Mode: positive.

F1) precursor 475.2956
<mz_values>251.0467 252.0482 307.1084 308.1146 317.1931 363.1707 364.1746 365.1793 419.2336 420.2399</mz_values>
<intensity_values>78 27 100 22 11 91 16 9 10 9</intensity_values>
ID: Tentative composition C28H44O4P+. The call may need more than this one scan. Observed at 10.8 min.
Assigned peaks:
  419.2336 C24H36O4P+ loss of C4H8
  363.1707 C20H28O4P+
  307.1084 C16H20O4P+
Possible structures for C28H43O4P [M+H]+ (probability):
  bis(2,4-ditert-butylphenyl) hydrogen phosphate, CC(C)(C)c1ccc(OP(=O)(O)Oc2ccc(C(C)(C)C)cc2C(C)(C)C)c(C(C)(C)C)c1, p=0.16
  bis(3,5-ditert-butyl-4-hydroxyphenyl)phosphinic acid, CC(C)(C)c1cc(P(=O)(O)c2cc(C(C)(C)C)c(O)c(C(C)(C)C)c2)cc(C(C)(C)C)c1O, p=0.03
  something else, p=0.81

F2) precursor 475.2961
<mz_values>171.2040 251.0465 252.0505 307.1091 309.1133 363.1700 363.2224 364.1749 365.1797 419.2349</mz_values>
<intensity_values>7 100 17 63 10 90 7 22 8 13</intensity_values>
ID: [M+H]+ of C28H43O4P; best candidate, uncertain: bis(2,4-ditert-butylphenyl) hydrogen phosphate, CC(C)(C)c1ccc(OP(=O)(O)Oc2ccc(C(C)(C)C)cc2C(C)(C)C)c(C(C)(C)C)c1. Observed at 10.9 min.
Assigned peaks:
  419.2349 C24H36O4P+ loss of C4H8
  363.1700 C20H28O4P+
  307.1091 C16H20O4P+
Possible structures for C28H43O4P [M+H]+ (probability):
  bis(2,4-ditert-butylphenyl) hydrogen phosphate, CC(C)(C)c1ccc(OP(=O)(O)Oc2ccc(C(C)(C)C)cc2C(C)(C)C)c(C(C)(C)C)c1, p=0.67
  something else, p=0.33

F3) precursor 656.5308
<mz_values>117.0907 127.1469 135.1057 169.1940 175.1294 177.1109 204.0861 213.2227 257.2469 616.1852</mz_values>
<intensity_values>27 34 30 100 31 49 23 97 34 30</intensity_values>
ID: Fragments with one fitting formula: 169.1940 C12H25+, 127.1469 C9H19+. Observed at 11.0 min.

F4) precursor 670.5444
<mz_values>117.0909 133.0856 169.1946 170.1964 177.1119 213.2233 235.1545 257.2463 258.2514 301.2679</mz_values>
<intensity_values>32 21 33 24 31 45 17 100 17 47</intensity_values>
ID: Fragments with one fitting formula: 169.1946 C12H25+. Observed at 11.5 min.

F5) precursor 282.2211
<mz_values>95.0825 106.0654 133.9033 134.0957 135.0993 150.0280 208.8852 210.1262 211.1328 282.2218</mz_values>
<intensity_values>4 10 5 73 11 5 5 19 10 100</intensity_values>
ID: Tentatively DBDPA, CC(C)(C)c1ccc(Nc2ccc(C(C)(C)C)cc2)cc1 or a related isomer (C20H27N, [M+H]+). Observed at 11.5 min.
Assigned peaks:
  282.2218 C20H28N+ precursor
  210.1262 C15H16N+ loss of C5H12
  134.0957 C9H12N+
  106.0654 C7H8N+
Possible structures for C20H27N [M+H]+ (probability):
  DBDPA, CC(C)(C)c1ccc(Nc2ccc(C(C)(C)C)cc2)cc1, p=0.44
  N-phenyl-4-(2,4,4-trimethylpentan-2-yl)aniline, CC(C)(C)CC(C)(C)c1ccc(Nc2ccccc2)cc1, p=0.14
  something else, p=0.42

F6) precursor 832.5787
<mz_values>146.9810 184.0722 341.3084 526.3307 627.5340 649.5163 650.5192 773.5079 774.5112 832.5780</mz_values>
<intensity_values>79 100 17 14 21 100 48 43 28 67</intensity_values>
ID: Tentative composition C46H84NNaO8P+. Observed at 11.7 min.
Assigned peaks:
  832.5780 C46H84NNaO8P+ precursor
  773.5079 C43H75NaO8P+ loss of C3H9N
  146.9810 C2H5NaO4P+

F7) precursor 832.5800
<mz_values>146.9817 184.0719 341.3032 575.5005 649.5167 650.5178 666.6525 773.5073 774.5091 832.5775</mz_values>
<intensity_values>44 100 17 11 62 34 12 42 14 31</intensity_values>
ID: Tentative composition C46H84NNaO8P+. Observed at 11.7 min.
Assigned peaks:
  832.5775 C46H84NNaO8P+ precursor
  773.5073 C43H75NaO8P+ loss of C3H9N
  341.3032 C21H41O3+
  146.9817 C2H5NaO4P+

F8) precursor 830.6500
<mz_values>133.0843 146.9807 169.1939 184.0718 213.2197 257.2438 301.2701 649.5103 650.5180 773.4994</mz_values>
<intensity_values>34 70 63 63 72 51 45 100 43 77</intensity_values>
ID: Fragments with one fitting formula: 169.1939 C12H25+. Observed at 12.0 min.

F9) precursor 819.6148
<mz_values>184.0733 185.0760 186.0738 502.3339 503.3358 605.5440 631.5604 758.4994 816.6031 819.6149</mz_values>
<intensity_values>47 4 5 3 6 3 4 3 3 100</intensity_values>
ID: Likely the lipid PC 36:2;O (C44H84NO9P, [M+NH4]+). Observed at 12.8 min.
Assigned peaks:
  819.6149 C44H88N2O9P+ precursor
  184.0733 C5H15NO4P+

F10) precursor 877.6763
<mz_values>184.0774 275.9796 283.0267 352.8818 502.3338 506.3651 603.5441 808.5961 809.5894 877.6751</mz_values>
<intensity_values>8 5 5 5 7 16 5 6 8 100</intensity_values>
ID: No confident match or formula. Observed at 13.0 min.

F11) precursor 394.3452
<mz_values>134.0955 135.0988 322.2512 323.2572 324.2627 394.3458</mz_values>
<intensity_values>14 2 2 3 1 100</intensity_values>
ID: C28H44N+; most likely C28H43N as [M+H]+. No structure assigned. Observed at 13.4 min.
Assigned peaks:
  394.3458 C28H44N+ precursor
  322.2512 C23H32N+ loss of C5H12
  134.0955 C9H12N+
Possible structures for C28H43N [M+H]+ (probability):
  DODPA, CC(C)(C)CC(C)(C)c1ccc(Nc2ccc(C(C)(C)CC(C)(C)C)cc2)cc1, p=0.30
  CCCCCC(C)(C)c1ccc(Nc2ccc(C(C)(C)CCCCC)cc2)cc1, p=0.12
  CCC(C)(C)C(C)(C)c1ccc(Nc2ccc(C(C)(C)C(C)(C)CC)cc2)cc1, p=0.04
  something else, p=0.54

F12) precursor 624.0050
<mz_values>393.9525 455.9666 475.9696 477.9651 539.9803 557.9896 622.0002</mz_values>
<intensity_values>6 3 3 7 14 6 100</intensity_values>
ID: Likely inorganic or metal-containing ion. Observed at 14.2 min.

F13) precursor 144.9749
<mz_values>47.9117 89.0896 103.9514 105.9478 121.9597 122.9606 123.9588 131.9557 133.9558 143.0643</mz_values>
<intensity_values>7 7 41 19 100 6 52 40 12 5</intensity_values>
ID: Likely inorganic or metal-containing ion. Observed at 14.2 min.

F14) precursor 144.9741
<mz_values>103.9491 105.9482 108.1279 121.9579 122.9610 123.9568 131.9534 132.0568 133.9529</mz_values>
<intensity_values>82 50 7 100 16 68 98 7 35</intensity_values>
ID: Likely inorganic or metal-containing ion. Observed at 14.8 min.

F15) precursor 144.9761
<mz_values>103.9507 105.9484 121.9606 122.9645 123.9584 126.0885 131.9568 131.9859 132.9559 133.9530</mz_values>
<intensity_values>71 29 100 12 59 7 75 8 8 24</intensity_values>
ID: Likely inorganic or metal-containing ion. Observed at 15.3 min.

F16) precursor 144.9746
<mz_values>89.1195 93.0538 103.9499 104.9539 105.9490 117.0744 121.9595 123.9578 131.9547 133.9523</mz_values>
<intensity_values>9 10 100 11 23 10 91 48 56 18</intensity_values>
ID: Likely inorganic or metal-containing ion. Observed at 15.9 min.

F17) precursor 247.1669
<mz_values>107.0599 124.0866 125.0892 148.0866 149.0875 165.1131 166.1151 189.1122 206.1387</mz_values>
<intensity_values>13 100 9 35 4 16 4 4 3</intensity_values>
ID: Tentative composition C12H19N6+. Observed at 16.2 min.
Assigned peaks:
  189.1122 C10H13N4+ loss of C2H6N2
  165.1131 C8H13N4+ loss of C4H6N2
  148.0866 C8H10N3+ loss of C4H9N3
  124.0866 C6H10N3+
  107.0599 C6H7N2+

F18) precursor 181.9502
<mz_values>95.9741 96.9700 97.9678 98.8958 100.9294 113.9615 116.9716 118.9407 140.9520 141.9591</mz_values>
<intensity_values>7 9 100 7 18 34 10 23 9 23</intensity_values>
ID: Likely inorganic or metal-containing ion. Observed at 16.5 min.

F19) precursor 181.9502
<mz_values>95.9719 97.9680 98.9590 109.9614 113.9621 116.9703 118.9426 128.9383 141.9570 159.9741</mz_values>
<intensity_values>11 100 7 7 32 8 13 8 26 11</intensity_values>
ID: Likely inorganic or metal-containing ion. A better scan would help confirm this. Observed at 16.6 min.

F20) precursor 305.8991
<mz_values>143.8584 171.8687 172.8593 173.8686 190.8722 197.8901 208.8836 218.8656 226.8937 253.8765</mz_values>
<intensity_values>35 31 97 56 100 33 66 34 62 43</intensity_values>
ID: Likely inorganic or metal-containing ion. A better scan would help confirm this. Observed at 16.8 min.

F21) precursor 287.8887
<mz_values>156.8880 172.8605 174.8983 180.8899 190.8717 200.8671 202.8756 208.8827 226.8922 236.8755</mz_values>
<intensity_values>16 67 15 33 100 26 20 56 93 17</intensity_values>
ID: Likely inorganic or metal-containing ion. Observed at 16.8 min.

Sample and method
Organism: Homo sapiens
Acquired on: maXis
Material: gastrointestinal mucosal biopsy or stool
Method: aqueous extract, maXis
Data set: Human dataset
Repository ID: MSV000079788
